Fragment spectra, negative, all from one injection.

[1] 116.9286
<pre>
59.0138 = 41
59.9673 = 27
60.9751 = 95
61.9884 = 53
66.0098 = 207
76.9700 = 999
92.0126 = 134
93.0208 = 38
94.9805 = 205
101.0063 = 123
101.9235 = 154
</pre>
Likely inorganic or metal-containing ion. (p = 0.80). Retention 0.8 min. CE 33.

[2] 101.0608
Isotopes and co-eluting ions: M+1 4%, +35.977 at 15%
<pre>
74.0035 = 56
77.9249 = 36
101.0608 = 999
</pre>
Ion formula C5H9O2-; adduct and structure open. A better scan would help confirm this. Retention 0.7 min. CE 33.

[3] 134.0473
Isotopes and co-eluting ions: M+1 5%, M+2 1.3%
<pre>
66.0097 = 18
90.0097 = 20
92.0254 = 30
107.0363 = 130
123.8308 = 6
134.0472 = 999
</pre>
Tentatively Adenine, Nc1nc[nH]c2ncnc1-2 or a related isomer (C5H5N5, [M-H]-). (p = 0.57). Retention 0.8 min. CE 33.
Possible structures for C5H5N5 [M-H]- (probability): Adenine, Nc1nc[nH]c2ncnc1-2 0.32 | other 0.68
Annotated peaks: 134.0472: C5H4N5- precursor | 107.0363: C4H3N4- loss of HCN | 92.0254: C4H2N3- loss of CH2N2 | 90.0097: C4N3- loss of CH4N2

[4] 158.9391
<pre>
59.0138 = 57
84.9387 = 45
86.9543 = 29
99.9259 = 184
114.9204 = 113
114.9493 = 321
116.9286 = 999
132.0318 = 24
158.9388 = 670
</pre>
Likely inorganic or metal-containing ion. (p = 0.80). Retention 0.8 min. CE 33.

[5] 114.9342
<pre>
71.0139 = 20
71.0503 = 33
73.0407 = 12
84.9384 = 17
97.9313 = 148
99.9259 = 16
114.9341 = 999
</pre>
No formula scored well. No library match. Retention 0.6 min. CE 33.

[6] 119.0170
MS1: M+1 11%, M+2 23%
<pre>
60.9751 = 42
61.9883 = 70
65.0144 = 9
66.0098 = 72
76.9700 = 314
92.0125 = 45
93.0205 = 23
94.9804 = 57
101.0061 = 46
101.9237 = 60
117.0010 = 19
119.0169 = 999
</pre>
Likely inorganic or metal-containing ion. A better scan would help confirm this. (p = 0.78). Retention 0.8 min. CE 33.

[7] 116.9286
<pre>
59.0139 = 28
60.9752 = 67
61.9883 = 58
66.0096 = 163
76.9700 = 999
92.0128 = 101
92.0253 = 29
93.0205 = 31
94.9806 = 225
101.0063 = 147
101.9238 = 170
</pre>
Likely inorganic or metal-containing ion. (p = 0.80). Retention 0.7 min. CE 33.

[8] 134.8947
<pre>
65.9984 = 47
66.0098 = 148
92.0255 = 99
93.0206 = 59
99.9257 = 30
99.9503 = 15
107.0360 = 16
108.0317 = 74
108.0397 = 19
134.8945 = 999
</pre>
No formula scored well. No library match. The spectrum may be mixed. Retention 0.8 min. CE 33.

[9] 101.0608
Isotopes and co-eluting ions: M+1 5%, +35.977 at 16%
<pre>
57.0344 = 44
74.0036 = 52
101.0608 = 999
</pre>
C5H9O2-; most likely C5H10O2 as [M-H]-. No structure assigned. Retention 0.8 min. CE 33.

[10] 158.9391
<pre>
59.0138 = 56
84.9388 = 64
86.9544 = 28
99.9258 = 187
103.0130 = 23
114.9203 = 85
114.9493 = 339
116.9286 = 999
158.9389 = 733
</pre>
Likely inorganic or metal-containing ion. (p = 0.80). Retention 0.7 min. CE 33.

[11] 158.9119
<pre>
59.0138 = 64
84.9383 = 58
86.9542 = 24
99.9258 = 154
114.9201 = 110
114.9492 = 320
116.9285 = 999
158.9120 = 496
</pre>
Likely inorganic or metal-containing ion. (p = 0.80) The spectrum may be mixed. Retention 0.8 min. CE 33.

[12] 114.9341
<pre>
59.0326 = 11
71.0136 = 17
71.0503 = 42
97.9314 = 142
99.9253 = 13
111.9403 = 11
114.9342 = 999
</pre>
No formula scored well. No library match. Retention 0.7 min. CE 33.

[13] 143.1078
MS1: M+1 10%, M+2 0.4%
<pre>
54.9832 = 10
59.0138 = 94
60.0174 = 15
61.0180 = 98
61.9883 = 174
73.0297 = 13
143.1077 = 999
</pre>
Ion formula C8H15O2-; adduct and structure open. Retention 0.8 min. CE 33.

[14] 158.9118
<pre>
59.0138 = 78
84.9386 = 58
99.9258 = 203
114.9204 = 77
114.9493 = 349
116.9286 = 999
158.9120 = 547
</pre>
Likely inorganic or metal-containing ion. (p = 0.80) The spectrum may be mixed. Retention 0.9 min. CE 33.

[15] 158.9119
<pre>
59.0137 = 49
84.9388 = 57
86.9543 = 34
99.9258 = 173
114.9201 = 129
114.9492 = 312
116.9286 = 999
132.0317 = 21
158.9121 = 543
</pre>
Likely inorganic or metal-containing ion. (p = 0.80) The spectrum may be mixed. Retention 0.6 min. CE 33.

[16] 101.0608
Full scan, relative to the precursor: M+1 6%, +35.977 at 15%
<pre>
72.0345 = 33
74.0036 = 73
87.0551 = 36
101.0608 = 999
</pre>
Ion formula probably C5H9O2-. Retention 0.9 min. CE 33.

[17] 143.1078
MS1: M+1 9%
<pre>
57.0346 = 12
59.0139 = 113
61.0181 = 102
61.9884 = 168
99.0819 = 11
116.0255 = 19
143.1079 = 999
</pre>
Ion formula C8H15O2-; adduct and structure open. Retention 0.7 min. CE 33.

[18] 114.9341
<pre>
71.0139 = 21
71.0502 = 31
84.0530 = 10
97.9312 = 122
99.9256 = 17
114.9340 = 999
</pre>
No formula scored well. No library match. Retention 0.8 min. CE 33.

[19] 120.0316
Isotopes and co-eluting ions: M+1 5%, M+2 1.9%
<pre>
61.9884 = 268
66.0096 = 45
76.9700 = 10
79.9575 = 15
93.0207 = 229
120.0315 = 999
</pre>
Ion formula C4H2N5-; adduct and structure open. (p = 1.00). Retention 0.9 min. CE 33.

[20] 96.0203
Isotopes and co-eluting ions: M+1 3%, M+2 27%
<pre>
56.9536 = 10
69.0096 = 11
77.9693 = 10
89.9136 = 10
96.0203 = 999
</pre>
C3H2N3O-; most likely C3H3N3O as [M-H]-. No structure assigned. Retention 0.7 min. CE 33.

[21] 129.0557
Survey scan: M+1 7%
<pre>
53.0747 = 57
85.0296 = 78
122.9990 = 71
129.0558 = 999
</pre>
Ion formula C6H9O3-; adduct and structure open. Retention 0.7 min. CE 33.

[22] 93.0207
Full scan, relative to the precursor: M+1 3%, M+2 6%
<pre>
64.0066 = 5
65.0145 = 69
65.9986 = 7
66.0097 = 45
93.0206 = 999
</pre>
C3HN4-; most likely C3H2N4 as [M-H]-. No structure assigned. Retention 0.7 min. CE 33.

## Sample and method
Acquired on: Thermo Orbitrap Exploris 120
Preparation in this study: 25 mg colon homogenized in cold 80% methanol, dried, reconstituted; HILIC (BEH Amide) LC on Orbitrap Exploris 120, negative ESI, m/z 70-1050; pooled QC injected every 10 runs.
Run type: pooled QC
Sample: material: Colon; chromatography: HILIC; ACQUITY UPLC BEH Amide (150 x 2.1 mm, 1.7 μm)
Project: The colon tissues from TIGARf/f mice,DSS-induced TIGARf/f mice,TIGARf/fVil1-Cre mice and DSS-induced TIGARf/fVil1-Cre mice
